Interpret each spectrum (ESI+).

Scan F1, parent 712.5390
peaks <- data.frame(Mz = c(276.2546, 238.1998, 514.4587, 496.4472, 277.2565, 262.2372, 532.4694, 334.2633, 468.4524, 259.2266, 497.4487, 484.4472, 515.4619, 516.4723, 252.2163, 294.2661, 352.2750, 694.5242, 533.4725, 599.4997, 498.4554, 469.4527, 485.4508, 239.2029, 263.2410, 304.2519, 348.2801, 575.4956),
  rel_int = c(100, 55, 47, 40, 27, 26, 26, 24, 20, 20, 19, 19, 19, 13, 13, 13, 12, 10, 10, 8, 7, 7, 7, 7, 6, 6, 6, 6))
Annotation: Likely the lipid HexCer 34:3;O3 (C40H73NO9, [M+H]+). Retention time: 6.7 min.
Annotated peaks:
- 694.5242 = C40H72NO8+ (H2O lost)
- 352.2750 = C25H36O+•
- 276.2546 = C15H34NO3+
- 262.2372 = C14H32NO3+
- 259.2266 = C15H31O3+

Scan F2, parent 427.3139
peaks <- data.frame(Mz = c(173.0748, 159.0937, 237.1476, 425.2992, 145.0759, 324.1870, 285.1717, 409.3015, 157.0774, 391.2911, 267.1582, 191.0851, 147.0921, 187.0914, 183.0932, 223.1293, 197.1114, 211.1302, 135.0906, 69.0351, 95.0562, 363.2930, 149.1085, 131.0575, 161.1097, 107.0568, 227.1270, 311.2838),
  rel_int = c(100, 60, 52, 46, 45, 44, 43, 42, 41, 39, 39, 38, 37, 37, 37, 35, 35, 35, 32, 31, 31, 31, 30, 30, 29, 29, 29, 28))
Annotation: Losses from the precursor: H2O to 409.3015, 2 H2O to 391.2911. By mass alone: 147.0921 C9H11N2+, 145.0759 C9H9N2+. Retention time: 5.7 min.

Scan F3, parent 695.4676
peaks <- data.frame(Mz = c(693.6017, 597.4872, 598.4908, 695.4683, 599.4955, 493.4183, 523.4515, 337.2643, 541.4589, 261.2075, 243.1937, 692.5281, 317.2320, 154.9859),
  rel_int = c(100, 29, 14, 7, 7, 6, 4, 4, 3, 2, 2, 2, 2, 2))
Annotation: Ion formula probably C39H68O8P+. Some main peaks are unassigned, so the spectrum may be mixed. Retention time: 6.9 min.

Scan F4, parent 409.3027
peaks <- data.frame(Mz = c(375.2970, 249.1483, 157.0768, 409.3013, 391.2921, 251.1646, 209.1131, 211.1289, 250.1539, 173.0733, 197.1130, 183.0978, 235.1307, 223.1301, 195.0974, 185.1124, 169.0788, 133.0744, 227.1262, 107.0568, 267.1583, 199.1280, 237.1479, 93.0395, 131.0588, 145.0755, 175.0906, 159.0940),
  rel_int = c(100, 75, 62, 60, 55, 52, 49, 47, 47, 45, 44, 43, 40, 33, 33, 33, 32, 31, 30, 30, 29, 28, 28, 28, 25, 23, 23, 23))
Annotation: Losses from the precursor: H2O to 391.2921. By mass alone: 145.0755 C9H9N2+. Retention time: 5.7 min.

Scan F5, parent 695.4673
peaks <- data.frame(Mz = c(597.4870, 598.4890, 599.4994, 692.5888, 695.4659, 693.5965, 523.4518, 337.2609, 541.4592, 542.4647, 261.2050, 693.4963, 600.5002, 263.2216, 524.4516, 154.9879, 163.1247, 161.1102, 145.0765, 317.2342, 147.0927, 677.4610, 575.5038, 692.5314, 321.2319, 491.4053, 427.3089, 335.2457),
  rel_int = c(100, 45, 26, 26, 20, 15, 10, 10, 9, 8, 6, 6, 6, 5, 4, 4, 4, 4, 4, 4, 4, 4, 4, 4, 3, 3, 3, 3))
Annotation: Ion formula probably C39H68O8P+. Retention time: 7.0 min.

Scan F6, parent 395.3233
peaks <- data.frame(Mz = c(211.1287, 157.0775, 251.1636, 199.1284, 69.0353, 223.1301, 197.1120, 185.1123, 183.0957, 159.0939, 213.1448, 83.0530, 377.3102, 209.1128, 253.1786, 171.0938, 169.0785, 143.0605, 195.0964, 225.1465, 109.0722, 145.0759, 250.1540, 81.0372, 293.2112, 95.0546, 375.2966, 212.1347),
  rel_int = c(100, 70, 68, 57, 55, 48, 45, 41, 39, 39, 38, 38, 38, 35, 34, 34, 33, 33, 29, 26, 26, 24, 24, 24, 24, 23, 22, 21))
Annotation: By mass alone: 145.0759 C9H9N2+, 143.0605 C9H7N2+. Retention time: 6.6 min.

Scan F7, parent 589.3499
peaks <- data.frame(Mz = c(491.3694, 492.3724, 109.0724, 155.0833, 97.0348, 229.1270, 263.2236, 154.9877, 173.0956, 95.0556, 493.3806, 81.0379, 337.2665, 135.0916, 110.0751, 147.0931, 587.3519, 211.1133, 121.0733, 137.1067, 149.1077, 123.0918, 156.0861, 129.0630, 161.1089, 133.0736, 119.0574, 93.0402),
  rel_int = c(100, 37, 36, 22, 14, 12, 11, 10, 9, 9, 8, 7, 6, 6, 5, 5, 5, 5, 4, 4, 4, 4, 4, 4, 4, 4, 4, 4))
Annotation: Ion formula probably C30H54O9P+. This ion alone may not settle the call. Retention time: 5.8 min.

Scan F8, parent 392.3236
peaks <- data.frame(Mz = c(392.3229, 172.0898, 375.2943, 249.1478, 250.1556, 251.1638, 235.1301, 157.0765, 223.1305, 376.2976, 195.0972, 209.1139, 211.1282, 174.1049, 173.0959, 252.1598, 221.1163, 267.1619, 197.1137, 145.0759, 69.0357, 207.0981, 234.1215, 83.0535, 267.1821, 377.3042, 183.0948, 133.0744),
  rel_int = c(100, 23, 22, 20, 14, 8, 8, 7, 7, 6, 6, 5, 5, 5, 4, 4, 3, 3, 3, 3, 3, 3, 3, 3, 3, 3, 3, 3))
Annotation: By mass alone: 157.0765 C10H9N2+, 145.0759 C9H9N2+. Retention time: 6.1 min.

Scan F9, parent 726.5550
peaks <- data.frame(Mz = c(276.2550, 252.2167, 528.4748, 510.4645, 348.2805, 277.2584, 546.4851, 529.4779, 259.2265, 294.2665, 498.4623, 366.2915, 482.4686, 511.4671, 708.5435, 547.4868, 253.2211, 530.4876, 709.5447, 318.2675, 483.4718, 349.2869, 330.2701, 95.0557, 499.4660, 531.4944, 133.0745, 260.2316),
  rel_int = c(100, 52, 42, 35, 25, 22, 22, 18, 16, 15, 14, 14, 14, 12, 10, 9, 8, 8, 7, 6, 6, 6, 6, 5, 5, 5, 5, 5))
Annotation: Ion formula probably C41H76NO9+. Retention time: 6.9 min.

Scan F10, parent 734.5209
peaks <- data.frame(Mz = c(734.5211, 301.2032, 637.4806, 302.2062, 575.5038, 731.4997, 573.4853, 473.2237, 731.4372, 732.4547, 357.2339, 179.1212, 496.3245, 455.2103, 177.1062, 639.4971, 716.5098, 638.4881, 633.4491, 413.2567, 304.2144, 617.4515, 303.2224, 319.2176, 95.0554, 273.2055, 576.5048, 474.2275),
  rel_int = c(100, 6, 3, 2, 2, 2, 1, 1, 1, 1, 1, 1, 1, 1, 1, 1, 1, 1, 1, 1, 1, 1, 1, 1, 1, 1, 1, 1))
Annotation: Likely the lipid HexCer 34:3;O3 (C40H73NO9, [M+Na]+). This ion alone may not settle the call. Retention time: 6.8 min.
Annotated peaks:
- 734.5211 = precursor
- 716.5098 = C40H71NNaO8+ (H2O lost)
- 639.4971 = C39H68NaO5+ (CH5NO4 lost)
- 455.2103 = C20H34NNaO9+•
- 301.2032 = C19H27NO2+•
- 273.2055 = C15H29O4+

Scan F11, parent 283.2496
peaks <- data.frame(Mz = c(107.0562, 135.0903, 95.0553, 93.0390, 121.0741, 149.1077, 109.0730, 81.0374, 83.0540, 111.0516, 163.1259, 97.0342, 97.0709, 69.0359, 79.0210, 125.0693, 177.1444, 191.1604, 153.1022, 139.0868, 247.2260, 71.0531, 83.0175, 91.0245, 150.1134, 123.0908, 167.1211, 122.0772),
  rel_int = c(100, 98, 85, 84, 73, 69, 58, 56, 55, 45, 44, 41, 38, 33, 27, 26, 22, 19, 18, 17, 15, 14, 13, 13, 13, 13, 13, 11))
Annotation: By mass alone: 139.0868 C7H11N2O+. Retention time: 6.3 min.

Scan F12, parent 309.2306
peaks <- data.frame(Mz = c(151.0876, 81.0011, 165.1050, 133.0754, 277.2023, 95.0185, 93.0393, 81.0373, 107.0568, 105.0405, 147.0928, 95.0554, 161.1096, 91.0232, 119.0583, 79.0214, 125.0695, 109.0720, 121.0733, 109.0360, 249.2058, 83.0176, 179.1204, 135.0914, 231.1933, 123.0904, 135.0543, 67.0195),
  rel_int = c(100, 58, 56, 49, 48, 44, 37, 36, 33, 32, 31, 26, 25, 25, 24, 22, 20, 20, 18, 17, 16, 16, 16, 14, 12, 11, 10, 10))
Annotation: By mass alone: 135.0914 C8H11N2+, 133.0754 C8H9N2+. Retention time: 5.8 min.

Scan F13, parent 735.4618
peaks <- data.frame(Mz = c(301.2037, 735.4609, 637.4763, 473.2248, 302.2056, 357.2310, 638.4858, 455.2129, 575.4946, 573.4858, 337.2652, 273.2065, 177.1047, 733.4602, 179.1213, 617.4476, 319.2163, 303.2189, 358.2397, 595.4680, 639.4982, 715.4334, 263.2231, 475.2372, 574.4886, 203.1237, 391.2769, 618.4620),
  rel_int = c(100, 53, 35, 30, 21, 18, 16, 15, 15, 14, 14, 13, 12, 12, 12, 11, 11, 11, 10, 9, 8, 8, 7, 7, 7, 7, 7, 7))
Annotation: Ion formula probably C39H69NaO9P+. This scan alone may not settle the call. Retention time: 6.7 min.

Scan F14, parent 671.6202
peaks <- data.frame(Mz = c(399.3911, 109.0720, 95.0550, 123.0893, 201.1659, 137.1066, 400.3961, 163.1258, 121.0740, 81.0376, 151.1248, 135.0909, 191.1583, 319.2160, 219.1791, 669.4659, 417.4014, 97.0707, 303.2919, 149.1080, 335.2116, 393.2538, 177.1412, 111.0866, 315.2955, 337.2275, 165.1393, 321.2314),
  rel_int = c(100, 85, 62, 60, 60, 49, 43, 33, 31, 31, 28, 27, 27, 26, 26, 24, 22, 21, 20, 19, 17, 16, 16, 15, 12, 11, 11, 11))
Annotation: By mass alone: 165.1393 C10H17N2+, 137.1066 C8H13N2+, 135.0909 C8H11N2+. Retention time: 6.9 min.

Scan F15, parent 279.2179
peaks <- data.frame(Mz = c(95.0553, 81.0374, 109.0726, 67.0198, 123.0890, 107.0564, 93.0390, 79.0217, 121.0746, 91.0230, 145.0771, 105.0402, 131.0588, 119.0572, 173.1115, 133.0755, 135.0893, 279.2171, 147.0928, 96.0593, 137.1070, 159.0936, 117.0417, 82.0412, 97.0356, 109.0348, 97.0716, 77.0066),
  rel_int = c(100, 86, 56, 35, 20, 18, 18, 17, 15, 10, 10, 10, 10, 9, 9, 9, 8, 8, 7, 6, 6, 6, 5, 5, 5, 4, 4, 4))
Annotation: By mass alone: 137.1070 C8H13N2+, 133.0755 C8H9N2+. Retention time: 5.8 min.

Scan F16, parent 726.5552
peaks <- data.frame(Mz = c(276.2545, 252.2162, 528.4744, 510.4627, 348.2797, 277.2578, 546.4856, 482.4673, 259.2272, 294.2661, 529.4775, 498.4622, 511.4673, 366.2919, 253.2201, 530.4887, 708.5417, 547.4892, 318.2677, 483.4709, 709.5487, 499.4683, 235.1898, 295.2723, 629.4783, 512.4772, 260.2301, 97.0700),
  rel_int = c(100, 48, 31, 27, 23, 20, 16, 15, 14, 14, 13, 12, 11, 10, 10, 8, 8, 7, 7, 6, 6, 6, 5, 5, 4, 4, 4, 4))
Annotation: Ion formula probably C41H76NO9+. Retention time: 7.0 min.
Annotated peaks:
- 708.5417 = C41H74NO8+ (H2O lost)
- 629.4783 = C39H65O6+ (C2H11NO3 lost)
- 366.2919 = C26H38O+•
- 348.2797 = C26H36+•
- 276.2545 = C15H34NO3+
- 259.2272 = C15H31O3+
- 235.1898 = C12H27O4+

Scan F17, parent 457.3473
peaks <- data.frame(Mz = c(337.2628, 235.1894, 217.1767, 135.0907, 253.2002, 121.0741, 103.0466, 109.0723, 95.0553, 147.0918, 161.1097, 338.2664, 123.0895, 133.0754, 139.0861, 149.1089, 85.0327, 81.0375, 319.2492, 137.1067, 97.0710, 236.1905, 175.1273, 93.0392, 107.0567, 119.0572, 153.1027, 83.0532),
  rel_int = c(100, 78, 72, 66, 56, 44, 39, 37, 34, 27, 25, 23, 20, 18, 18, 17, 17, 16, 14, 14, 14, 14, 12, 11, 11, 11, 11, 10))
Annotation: By mass alone: 153.1027 C8H13N2O+, 147.0918 C9H11N2+, 137.1067 C8H13N2+, 133.0754 C8H9N2+. Retention time: 6.1 min.

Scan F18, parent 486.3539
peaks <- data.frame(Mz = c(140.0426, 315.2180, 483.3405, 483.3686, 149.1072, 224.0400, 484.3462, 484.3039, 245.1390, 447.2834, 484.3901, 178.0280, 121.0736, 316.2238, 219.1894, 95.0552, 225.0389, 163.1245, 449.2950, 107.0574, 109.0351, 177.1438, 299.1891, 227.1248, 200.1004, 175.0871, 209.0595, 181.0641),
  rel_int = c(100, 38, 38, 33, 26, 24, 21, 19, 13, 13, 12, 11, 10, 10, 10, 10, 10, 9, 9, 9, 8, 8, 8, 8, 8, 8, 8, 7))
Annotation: By mass alone: 149.1072 C9H13N2+. Retention time: 6.3 min.

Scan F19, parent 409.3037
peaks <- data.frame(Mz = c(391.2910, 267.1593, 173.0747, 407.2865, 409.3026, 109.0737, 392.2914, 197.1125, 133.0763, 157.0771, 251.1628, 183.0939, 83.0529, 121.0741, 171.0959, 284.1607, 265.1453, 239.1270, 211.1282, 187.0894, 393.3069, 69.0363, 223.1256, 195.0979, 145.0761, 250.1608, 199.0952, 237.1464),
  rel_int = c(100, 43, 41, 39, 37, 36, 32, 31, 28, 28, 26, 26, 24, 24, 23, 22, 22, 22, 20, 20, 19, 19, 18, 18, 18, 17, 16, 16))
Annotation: Losses from the precursor: H2O to 391.2910. By mass alone: 145.0761 C9H9N2+, 133.0763 C8H9N2+. Retention time: 6.2 min.

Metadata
Species: Stereopsis humphreyi
MS platform: impact HD
Run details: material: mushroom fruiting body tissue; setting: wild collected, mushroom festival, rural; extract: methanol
Data set: Mount Pisgah Mushrooms 2019 Samples
